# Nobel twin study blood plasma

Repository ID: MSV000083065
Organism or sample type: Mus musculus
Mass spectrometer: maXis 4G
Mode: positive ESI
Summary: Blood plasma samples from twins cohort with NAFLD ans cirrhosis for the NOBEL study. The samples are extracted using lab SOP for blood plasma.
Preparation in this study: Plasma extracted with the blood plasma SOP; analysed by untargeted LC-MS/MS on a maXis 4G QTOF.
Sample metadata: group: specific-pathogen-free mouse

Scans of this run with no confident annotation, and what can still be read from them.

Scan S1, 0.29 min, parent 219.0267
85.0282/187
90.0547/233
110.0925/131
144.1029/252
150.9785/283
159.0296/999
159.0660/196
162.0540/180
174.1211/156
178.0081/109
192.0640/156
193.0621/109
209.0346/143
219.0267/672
Fragments with one fitting formula: 90.0547 C3H8NO2+, 85.0282 C4H5O2+. Formula: undetermined. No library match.

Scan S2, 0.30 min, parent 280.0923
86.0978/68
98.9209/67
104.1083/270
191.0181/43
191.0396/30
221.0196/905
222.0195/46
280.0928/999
Tentatively Glycero-3-phosphocholine, C[N+](C)(C)CCOP(=O)([O-])OCC(O)CO (C8H20NO6P, [M+Na]+). Class: Glycerophospholipids. A better scan would help confirm this.
Fragment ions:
  280.0928 C8H20NNaO6P+ precursor
  221.0196 C5H11NaO6P+ (loss of C3H9N)
  104.1083 C5H14NO+
  86.0978 C5H12N+
Ranked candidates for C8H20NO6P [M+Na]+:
  Glycero-3-phosphocholine, C[N+](C)(C)CCOP(=O)([O-])OCC(O)CO 0.54
  beta-glycerylphosphocholine, C[N+](C)(C)CCOP(=O)([O-])OC(CO)CO 0.04
  none of these 0.42

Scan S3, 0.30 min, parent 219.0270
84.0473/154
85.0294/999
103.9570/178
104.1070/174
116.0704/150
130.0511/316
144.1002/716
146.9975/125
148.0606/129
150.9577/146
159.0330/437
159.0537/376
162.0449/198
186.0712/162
Fragments with one fitting formula: 85.0294 C4H5O2+. Formula: undetermined. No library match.

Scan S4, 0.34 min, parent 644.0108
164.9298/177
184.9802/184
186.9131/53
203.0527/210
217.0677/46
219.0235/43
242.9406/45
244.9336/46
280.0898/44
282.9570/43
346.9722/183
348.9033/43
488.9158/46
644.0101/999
Likely inorganic or metal-containing ion.

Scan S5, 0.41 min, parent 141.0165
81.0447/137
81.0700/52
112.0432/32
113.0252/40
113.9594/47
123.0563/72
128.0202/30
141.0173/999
Formula: undetermined. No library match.

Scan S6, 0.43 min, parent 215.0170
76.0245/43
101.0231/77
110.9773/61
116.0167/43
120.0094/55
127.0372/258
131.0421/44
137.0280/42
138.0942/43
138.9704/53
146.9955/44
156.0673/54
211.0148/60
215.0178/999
Ion formula probably C6H8NaO7+. A better scan would help confirm this.

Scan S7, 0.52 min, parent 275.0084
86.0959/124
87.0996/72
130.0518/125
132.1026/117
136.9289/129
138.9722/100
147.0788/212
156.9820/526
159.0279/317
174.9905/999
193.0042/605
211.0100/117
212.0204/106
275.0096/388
Candidate ion formulas, none certain: C7H7N4O6S+ (score 0.22, explains 53%). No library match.

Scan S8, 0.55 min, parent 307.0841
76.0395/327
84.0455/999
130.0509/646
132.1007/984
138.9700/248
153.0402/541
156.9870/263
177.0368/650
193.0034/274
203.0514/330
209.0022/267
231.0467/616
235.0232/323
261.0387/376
Fragments with one fitting formula: 84.0455 C4H6NO+, 76.0395 C2H6NO2+. Often a marker: 84.0455 (glutamate or glutamine fragment); isomers are possible. Formula: undetermined. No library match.

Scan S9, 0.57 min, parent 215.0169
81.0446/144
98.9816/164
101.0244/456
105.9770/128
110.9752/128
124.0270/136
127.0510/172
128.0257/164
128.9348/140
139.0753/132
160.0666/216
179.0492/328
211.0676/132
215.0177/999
Ion formula probably C6H8NaO7+. A better scan would help confirm this. Some main peaks are unassigned, so the spectrum may be mixed.

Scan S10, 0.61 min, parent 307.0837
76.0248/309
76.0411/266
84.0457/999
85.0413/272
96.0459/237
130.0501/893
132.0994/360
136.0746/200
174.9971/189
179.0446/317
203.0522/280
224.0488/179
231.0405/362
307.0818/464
Formula: undetermined. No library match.

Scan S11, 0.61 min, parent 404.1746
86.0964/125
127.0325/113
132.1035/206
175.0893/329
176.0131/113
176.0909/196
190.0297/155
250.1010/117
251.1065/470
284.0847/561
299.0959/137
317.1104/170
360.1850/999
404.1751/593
Fragments with one fitting formula: 132.1035 C6H14NO2+, 86.0964 C5H12N+. Formula: undetermined. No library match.

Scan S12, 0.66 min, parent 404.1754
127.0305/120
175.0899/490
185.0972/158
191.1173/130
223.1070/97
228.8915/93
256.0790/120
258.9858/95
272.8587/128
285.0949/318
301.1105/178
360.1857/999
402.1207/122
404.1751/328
Formula: undetermined. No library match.

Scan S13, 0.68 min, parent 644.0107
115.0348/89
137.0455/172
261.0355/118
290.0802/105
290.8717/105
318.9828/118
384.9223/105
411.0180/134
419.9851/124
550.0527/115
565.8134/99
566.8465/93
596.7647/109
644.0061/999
Likely inorganic or metal-containing ion.

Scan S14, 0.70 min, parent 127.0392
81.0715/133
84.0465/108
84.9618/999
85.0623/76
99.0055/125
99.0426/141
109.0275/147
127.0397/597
Ion formula probably C6H7O3+. Some main peaks are unassigned, so the spectrum may be mixed.

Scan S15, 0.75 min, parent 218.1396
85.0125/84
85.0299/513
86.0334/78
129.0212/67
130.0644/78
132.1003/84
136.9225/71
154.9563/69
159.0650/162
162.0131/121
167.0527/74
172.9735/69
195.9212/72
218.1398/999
The ion is C10H20NO4+. A better scan would help confirm this.

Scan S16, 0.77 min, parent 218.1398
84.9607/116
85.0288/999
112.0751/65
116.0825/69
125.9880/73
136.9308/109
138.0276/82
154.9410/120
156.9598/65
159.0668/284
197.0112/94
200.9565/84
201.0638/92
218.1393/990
The ion is C10H20NO4+. A better scan would help confirm this.
Fragment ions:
  218.1393 C10H20NO4+ precursor
  159.0668 C7H11O4+ (loss of C3H9N)
  85.0288 C4H5O2+

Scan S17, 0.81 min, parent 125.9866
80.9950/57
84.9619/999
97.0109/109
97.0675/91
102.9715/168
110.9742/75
Reads as magnesium adduct ion (MgC3H4NOS+).

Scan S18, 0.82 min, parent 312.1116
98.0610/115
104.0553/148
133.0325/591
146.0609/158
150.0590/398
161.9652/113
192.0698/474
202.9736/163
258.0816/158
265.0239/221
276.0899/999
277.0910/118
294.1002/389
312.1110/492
Ion formula probably C11H22NO7S+.

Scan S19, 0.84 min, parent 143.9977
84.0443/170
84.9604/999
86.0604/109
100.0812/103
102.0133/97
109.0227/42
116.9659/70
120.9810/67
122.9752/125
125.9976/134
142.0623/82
Formula: undetermined. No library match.

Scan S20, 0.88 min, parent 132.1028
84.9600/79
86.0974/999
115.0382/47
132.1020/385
Likely formula C6H13NO2 ([M+H]+, ion C6H14NO2+). A better scan would help confirm this.
Fragment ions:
  132.1020 C6H14NO2+ precursor
  86.0974 C5H12N+ (loss of CH2O2)
Ranked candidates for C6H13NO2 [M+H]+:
  Leucine, CC(C)CC(N)C(=O)O 0.44
  Isoleucine, CCC(C)C(N)C(=O)O 0.04
  none of these 0.52

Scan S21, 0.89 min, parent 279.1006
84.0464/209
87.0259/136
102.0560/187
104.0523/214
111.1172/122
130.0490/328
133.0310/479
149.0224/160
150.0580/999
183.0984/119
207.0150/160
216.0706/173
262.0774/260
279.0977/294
The ion is C10H19N2O5S+.

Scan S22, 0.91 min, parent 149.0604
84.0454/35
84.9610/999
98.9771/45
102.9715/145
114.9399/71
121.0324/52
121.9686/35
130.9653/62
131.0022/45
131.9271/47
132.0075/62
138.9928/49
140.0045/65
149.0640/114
The ion is C9H9O2+. A better scan would help confirm this. Some main peaks are unassigned, so the spectrum may be mixed.

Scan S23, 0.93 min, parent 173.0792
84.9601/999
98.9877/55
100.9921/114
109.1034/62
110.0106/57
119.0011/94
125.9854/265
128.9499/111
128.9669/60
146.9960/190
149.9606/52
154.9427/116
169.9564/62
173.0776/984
Likely inorganic or metal-containing ion. A better scan would help confirm this.

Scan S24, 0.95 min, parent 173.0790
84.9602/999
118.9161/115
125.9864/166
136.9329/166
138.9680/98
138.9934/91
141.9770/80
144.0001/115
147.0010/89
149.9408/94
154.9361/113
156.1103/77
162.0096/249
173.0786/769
Likely inorganic or metal-containing ion. A better scan would help confirm this.

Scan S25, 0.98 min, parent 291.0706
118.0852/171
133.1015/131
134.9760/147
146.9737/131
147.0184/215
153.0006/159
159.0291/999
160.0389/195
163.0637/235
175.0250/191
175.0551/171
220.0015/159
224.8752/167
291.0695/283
Ion formula probably C10H12N4NaO5+. Another ion of the same compound would help confirm this.

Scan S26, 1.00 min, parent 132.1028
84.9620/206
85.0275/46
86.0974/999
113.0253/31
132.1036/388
Ion formula probably C6H14NO2+. A better scan would help confirm this.
Fragment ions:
  132.1036 C6H14NO2+ precursor
  86.0974 C5H12N+ (loss of CH2O2)
Ranked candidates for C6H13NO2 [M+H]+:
  Leucine, CC(C)CC(N)C(=O)O 0.31
  Isoleucine, CCC(C)C(N)C(=O)O 0.04
  none of these 0.65

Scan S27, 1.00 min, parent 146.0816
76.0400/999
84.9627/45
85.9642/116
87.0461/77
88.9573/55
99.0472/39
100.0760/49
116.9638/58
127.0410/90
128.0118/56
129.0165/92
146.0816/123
Likely formula C6H11NO3 ([M+H]+, ion C6H12NO3+). A better scan would help confirm this.
Fragment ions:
  146.0816 C6H12NO3+ precursor
  100.0760 C5H10NO+ (loss of CH2O2)
  76.0400 C2H6NO2+ (loss of C4H6O)
Ranked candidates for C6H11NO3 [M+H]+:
  N-Isobutyrylglycine, CC(C)C(=O)NCC(=O)O 0.35
  none of these 0.65

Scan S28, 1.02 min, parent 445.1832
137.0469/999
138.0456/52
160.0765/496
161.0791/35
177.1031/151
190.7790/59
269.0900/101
Formula: undetermined. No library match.

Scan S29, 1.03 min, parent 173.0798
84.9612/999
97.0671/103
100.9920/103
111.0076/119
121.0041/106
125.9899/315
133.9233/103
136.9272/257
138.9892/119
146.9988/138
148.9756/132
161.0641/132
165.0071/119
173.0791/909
Likely inorganic or metal-containing ion. A better scan would help confirm this.
